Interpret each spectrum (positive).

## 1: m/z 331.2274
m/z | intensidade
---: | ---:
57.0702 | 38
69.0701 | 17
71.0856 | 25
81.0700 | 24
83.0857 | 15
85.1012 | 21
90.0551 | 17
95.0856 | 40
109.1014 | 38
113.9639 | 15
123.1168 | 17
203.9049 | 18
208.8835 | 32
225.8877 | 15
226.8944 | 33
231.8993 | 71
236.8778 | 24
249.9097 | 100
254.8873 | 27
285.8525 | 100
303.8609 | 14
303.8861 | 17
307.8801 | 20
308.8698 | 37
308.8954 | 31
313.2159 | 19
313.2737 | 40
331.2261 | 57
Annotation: Composition C21H31O3+; not identified further. A better scan would help confirm this. Some main peaks are unassigned, so the spectrum may be mixed. Retention 0.2 min.

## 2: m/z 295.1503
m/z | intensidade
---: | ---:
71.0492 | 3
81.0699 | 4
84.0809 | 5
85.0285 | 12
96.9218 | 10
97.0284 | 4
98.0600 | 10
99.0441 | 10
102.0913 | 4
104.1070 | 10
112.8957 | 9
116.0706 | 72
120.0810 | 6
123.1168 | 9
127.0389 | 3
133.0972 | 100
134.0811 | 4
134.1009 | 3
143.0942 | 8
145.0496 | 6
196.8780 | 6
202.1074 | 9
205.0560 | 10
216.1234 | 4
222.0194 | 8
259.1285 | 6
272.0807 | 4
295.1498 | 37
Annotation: Likely formula C11H22N2O7 ([M+H]+, ion C11H23N2O7+). A better scan would help confirm this. Retention 0.2 min.
Assigned peaks: 295.1498 = C11H23N2O7+ (precursor); 259.1285 = C11H19N2O5+; 202.1074 = C9H16NO4+; 145.0496 = C6H9O4+; 133.0972 = C5H13N2O2+; 123.1168 = C9H15+; 120.0810 = C8H10N+; 116.0706 = C5H10NO2+; 104.1070 = C5H14NO+; 99.0441 = C5H7O2+; 98.0600 = C5H8NO+; 85.0285 = C4H5O2+; 84.0809 = C5H10N+; 81.0699 = C6H9+

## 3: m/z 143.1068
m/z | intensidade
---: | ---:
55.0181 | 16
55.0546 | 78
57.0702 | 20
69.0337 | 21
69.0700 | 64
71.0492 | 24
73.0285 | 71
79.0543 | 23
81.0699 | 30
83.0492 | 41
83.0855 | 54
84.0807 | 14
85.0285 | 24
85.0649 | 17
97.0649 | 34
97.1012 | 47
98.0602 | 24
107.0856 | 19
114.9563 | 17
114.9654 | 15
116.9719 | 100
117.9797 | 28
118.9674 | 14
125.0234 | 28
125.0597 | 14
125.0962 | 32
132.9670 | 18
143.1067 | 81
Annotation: Precursor loses H2O to 125.0962, CH2O2 to 97.1012, C2H6O to 97.0649, C2H4O2 to 83.0855. Small ions: 125.0962 C8H13O+, 98.0602 C5H8NO+, 97.1012 C7H13+, 97.0649 C6H9O+, 85.0649 C5H9O+, 85.0285 C4H5O2+, 84.0807 C5H10N+, 83.0855 C6H11+, 83.0492 C5H7O+, 81.0699 C6H9+, 73.0285 C3H5O2+, 71.0492 C4H7O+, 69.0700 C5H9+, 69.0337 C4H5O+, 57.0702 C4H9+, 55.0546 C4H7+, 55.0181 C3H3O+. Retention 0.2 min.

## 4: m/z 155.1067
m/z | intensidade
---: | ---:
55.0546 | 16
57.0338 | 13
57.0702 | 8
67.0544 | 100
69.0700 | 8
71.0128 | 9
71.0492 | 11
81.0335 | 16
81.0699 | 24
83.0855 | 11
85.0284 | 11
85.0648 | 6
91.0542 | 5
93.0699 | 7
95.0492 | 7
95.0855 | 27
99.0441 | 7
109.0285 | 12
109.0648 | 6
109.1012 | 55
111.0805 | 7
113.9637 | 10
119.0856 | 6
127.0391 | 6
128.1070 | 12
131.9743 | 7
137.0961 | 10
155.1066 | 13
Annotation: Likely formula C9H14O2 ([M+H]+, ion C9H15O2+). Retention 0.1 min.
Assigned peaks: 155.1066 = C9H15O2+ (precursor); 137.0961 = C9H13O+; 119.0856 = C9H11+; 111.0805 = C7H11O+; 109.1012 = C8H13+; 109.0648 = C7H9O+; 99.0441 = C5H7O2+; 95.0855 = C7H11+; 95.0492 = C6H7O+; 93.0699 = C7H9+; 91.0542 = C7H7+; 85.0648 = C5H9O+; 85.0284 = C4H5O2+; 83.0855 = C6H11+; 81.0699 = C6H9+; 81.0335 = C5H5O+; 71.0492 = C4H7O+; 71.0128 = C3H3O2+; 69.0700 = C5H9+; 67.0544 = C5H7+; 57.0702 = C4H9+; 57.0338 = C3H5O+; 55.0546 = C4H7+

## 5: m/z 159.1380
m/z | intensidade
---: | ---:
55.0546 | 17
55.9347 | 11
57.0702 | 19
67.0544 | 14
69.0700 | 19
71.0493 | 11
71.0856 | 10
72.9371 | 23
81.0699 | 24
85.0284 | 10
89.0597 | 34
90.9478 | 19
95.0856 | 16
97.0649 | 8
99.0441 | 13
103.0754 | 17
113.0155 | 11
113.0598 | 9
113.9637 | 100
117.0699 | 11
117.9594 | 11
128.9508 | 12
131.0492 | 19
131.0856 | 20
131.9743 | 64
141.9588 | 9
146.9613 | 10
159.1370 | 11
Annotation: Likely formula C9H18O2 ([M+H]+, ion C9H19O2+). Some main peaks are unassigned, so the spectrum may be mixed. Retention 0.1 min.

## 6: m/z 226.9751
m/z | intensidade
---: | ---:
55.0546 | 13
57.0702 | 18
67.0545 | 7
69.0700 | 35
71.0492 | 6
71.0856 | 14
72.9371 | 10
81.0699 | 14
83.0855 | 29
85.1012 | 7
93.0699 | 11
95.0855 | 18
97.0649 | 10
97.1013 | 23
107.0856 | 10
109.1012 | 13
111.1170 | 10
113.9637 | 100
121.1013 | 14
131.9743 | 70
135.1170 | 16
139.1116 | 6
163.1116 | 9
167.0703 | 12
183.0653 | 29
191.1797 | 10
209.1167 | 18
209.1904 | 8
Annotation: Likely iron adduct ion: FeC6H7N2O4+. Retention 0.2 min.

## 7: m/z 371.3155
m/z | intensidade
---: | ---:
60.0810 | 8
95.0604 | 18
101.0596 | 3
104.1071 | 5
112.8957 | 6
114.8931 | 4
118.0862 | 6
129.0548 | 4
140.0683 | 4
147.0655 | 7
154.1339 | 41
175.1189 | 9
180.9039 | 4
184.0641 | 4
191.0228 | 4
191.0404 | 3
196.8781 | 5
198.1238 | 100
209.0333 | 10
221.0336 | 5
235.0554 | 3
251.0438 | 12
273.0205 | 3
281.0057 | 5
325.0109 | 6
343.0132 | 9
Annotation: Composition C22H43O4+; not identified further. A better scan would help confirm this. Retention 0.2 min.

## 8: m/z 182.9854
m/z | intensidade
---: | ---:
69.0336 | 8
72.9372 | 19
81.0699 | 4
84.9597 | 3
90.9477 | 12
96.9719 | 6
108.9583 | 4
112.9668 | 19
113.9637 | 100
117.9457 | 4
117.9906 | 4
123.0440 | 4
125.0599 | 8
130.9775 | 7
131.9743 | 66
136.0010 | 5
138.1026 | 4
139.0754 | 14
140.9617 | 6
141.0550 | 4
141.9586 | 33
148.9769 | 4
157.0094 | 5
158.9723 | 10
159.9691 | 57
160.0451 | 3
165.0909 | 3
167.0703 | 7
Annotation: Likely iron adduct ion: FeC5H7N2O2+. A better scan would help confirm this. Retention 0.2 min.

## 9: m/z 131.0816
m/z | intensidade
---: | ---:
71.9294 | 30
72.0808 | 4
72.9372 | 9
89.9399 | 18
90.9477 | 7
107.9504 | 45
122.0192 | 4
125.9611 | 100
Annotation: Best ion formula, uncertain: C5H11N2O2+. A better scan would help confirm this. Some main peaks are unassigned, so the spectrum may be mixed. Retention 0.2 min.

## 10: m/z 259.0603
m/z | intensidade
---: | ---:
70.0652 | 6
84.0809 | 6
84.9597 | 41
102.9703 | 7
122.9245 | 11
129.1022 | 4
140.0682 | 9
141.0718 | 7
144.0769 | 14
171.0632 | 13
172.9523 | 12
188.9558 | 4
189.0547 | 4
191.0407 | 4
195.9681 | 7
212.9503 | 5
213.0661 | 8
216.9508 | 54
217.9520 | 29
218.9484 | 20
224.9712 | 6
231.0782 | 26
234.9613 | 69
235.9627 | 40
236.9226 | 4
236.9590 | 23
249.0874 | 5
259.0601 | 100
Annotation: Composition C14H11O5+; not identified further. A better scan would help confirm this. Some main peaks are unassigned, so the spectrum may be mixed. Retention 0.2 min.

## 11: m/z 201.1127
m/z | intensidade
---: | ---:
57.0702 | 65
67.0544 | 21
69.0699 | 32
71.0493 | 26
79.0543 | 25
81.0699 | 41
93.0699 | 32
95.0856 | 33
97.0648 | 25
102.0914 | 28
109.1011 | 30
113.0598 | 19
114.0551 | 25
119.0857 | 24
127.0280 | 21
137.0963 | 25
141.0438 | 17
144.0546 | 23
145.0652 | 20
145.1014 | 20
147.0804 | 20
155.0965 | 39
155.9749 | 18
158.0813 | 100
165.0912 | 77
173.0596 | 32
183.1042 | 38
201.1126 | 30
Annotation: Likely formula C10H16O4 ([M+H]+, ion C10H17O4+). Retention 0.2 min.
Assigned peaks: 201.1126 = C10H17O4+ (precursor); 165.0912 = C10H13O2+; 147.0804 = C10H11O+; 137.0963 = C9H13O+; 119.0857 = C9H11+; 113.0598 = C6H9O2+; 109.1011 = C8H13+; 97.0648 = C6H9O+; 95.0856 = C7H11+; 93.0699 = C7H9+; 81.0699 = C6H9+; 79.0543 = C6H7+; 71.0493 = C4H7O+; 69.0699 = C5H9+; 67.0544 = C5H7+; 57.0702 = C4H9+

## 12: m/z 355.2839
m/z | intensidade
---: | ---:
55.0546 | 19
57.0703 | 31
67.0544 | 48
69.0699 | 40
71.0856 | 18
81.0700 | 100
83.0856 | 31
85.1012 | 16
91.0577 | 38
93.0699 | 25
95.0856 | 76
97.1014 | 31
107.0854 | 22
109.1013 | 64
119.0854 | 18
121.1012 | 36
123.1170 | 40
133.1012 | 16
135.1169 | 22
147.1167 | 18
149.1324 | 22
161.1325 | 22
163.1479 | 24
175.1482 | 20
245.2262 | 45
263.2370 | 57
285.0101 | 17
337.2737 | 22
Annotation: Likely formula C21H38O4 ([M+H]+, ion C21H39O4+). Retention 0.2 min.
Assigned peaks: 337.2737 = C21H37O3+; 263.2370 = C18H31O+; 245.2262 = C18H29+; 175.1482 = C13H19+; 163.1479 = C12H19+; 161.1325 = C12H17+; 149.1324 = C11H17+; 147.1167 = C11H15+; 135.1169 = C10H15+; 133.1012 = C10H13+; 123.1170 = C9H15+; 121.1012 = C9H13+; 119.0854 = C9H11+; 109.1013 = C8H13+; 107.0854 = C8H11+; 97.1014 = C7H13+; 95.0856 = C7H11+; 93.0699 = C7H9+; 85.1012 = C6H13+; 83.0856 = C6H11+; 81.0700 = C6H9+; 71.0856 = C5H11+; 69.0699 = C5H9+; 67.0544 = C5H7+; 57.0703 = C4H9+; 55.0546 = C4H7+

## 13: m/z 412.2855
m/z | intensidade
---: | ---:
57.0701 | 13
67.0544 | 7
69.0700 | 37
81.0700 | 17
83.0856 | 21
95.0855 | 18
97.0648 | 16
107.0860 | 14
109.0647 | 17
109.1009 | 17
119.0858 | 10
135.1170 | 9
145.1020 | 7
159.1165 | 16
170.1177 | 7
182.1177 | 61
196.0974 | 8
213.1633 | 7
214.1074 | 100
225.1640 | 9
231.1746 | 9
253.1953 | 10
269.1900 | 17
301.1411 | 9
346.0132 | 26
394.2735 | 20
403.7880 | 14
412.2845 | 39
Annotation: Best ion formula, uncertain: C26H38NO3+. Retention 0.2 min.
Assigned peaks: 412.2845 = C26H38NO3+ (precursor); 394.2735 = C26H36NO2+; 269.1900 = C19H25O+; 253.1953 = C19H25+; 231.1746 = C16H23O+; 225.1640 = C17H21+; 213.1633 = C16H21+; 196.0974 = C10H14NO3+; 182.1177 = C10H16NO2+; 170.1177 = C9H16NO2+; 159.1165 = C12H15+; 145.1020 = C11H13+; 135.1170 = C10H15+; 119.0858 = C9H11+; 109.1009 = C8H13+; 109.0647 = C7H9O+; 107.0860 = C8H11+; 97.0648 = C6H9O+; 95.0855 = C7H11+; 83.0856 = C6H11+; 81.0700 = C6H9+; 69.0700 = C5H9+; 67.0544 = C5H7+; 57.0701 = C4H9+

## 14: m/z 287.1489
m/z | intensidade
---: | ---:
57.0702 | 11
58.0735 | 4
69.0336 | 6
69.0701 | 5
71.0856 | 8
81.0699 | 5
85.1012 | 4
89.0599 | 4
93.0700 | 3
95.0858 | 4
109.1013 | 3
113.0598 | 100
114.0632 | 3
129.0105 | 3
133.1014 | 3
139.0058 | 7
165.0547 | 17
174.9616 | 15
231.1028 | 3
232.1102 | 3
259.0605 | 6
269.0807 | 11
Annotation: [M+H]+ of C14H22O6; best candidate, uncertain: C=C(C)C(=O)OCCOCCOCCOC(=O)C(=C)C. Retention 0.2 min.
Structure candidates for C14H22O6 [M+H]+, most likely first: 56% C=C(C)C(=O)OCCOCCOCCOC(=O)C(=C)C; 44% something else
Assigned peaks: 113.0598 = C6H9O2+; 89.0599 = C4H9O2+; 85.1012 = C6H13+; 81.0699 = C6H9+; 71.0856 = C5H11+; 69.0701 = C5H9+; 69.0336 = C4H5O+; 57.0702 = C4H9+

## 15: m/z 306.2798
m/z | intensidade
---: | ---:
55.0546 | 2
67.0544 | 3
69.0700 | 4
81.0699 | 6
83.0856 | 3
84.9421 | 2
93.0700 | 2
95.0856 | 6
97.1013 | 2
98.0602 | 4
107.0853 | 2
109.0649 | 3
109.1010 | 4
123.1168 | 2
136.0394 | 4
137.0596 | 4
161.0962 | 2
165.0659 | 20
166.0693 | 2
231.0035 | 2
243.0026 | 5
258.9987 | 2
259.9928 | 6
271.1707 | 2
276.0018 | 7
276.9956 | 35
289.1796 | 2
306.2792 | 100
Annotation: Best ion formula, uncertain: C20H36NO+. Retention 0.2 min.

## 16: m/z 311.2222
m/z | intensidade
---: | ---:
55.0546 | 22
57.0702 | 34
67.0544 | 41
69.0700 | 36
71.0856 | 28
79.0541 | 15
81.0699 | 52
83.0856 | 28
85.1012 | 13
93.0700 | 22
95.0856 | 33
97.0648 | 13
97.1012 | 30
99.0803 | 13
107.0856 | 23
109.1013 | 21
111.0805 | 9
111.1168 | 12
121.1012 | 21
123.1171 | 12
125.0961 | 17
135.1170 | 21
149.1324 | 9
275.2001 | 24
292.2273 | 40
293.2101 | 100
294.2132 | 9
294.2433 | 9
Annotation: Composition C18H31O4+; not identified further. Retention 0.1 min.
Assigned peaks: 275.2001 = C18H27O2+; 149.1324 = C11H17+; 135.1170 = C10H15+; 125.0961 = C8H13O+; 123.1171 = C9H15+; 121.1012 = C9H13+; 111.1168 = C8H15+; 111.0805 = C7H11O+; 109.1013 = C8H13+; 107.0856 = C8H11+; 99.0803 = C6H11O+; 97.1012 = C7H13+; 97.0648 = C6H9O+; 95.0856 = C7H11+; 93.0700 = C7H9+; 85.1012 = C6H13+; 83.0856 = C6H11+; 81.0699 = C6H9+; 79.0541 = C6H7+; 71.0856 = C5H11+; 69.0700 = C5H9+; 67.0544 = C5H7+; 57.0702 = C4H9+; 55.0546 = C4H7+

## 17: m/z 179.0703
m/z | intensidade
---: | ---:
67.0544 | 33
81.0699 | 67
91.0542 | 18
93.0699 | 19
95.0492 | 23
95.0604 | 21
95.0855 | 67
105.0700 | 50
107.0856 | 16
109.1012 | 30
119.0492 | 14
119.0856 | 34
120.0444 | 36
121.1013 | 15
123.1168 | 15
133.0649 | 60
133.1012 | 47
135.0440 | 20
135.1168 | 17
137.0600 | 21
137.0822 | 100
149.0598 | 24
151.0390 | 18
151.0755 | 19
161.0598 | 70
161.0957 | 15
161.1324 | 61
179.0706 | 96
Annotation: Composition C10H11O3+; not identified further. Retention 0.1 min.
Assigned peaks: 179.0706 = C10H11O3+ (precursor); 161.0598 = C10H9O2+; 151.0755 = C9H11O2+; 151.0390 = C8H7O3+; 149.0598 = C9H9O2+; 137.0600 = C8H9O2+; 135.0440 = C8H7O2+; 133.0649 = C9H9O+; 119.0492 = C8H7O+; 107.0856 = C8H11+; 105.0700 = C8H9+; 95.0855 = C7H11+; 95.0492 = C6H7O+; 93.0699 = C7H9+; 91.0542 = C7H7+; 81.0699 = C6H9+; 67.0544 = C5H7+

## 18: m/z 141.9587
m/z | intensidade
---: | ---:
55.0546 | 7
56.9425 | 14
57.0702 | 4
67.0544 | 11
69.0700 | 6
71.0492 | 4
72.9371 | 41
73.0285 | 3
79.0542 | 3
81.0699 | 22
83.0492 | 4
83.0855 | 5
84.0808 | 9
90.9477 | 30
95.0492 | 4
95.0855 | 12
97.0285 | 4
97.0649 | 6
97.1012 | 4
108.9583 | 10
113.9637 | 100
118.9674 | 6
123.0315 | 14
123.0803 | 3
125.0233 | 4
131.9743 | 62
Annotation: Likely inorganic or metal-containing ion. Retention 0.1 min.

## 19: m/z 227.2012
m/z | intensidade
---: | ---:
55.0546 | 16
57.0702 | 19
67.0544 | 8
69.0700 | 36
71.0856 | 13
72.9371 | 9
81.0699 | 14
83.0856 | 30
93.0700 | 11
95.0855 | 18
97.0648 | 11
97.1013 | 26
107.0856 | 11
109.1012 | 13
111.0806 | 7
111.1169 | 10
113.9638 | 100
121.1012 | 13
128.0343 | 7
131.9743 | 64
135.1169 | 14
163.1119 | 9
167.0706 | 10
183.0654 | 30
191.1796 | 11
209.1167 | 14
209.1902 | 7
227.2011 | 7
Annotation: Likely formula C14H26O2 ([M+H]+, ion C14H27O2+). Retention 0.2 min.
Assigned peaks: 227.2011 = C14H27O2+ (precursor); 209.1902 = C14H25O+; 191.1796 = C14H23+; 121.1012 = C9H13+; 111.1169 = C8H15+; 111.0806 = C7H11O+; 109.1012 = C8H13+; 107.0856 = C8H11+; 97.1013 = C7H13+; 97.0648 = C6H9O+; 95.0855 = C7H11+; 93.0700 = C7H9+; 83.0856 = C6H11+; 81.0699 = C6H9+; 71.0856 = C5H11+; 69.0700 = C5H9+; 67.0544 = C5H7+; 57.0702 = C4H9+; 55.0546 = C4H7+

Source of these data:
Sample origin: Alternaria
MS platform: Q Exactive
Extract: ethyl acetate
Method: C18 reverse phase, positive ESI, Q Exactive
Material: fungal culture extract
Time: 3 weeks
Data set: Chemical and Genetic Fungal Diversity
Tags: LCMS, ALTERNARIA
